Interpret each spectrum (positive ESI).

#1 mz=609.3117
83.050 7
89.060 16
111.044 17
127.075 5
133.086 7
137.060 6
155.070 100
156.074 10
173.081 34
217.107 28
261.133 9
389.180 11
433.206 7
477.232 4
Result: Tentative composition C28H49O14+. Estimated probability 0.85. tR 254 s.

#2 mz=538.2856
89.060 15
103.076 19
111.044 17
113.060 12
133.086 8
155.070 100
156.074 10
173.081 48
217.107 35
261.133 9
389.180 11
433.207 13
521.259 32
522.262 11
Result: Neutral losses: NH3 to 521.259. Likely formula C24H40O12 ([M+NH4]+, ion C24H44NO12+). A better scan would help confirm this. Estimated probability 0.78. tR 255 s.

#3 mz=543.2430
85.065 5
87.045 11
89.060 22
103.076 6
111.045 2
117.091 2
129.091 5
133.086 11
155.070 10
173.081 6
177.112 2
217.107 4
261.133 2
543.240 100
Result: Likely formula C24H40O12 ([M+Na]+, ion C24H40NaO12+). Another ion of the same compound would help confirm this. Estimated probability 0.77. tR 255 s.

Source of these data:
Sample origin: Homo sapiens
MS platform: Q Exactive
Preparation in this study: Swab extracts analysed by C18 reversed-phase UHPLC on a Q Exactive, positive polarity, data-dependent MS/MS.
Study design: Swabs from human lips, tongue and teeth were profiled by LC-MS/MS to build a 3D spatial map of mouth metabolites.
Method: C18 RP-UHPLC, Q Exactive, positive mode
Material: mouth swab
Dataset: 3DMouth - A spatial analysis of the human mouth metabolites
Tags: Human, Swab, Mouth, Teeth
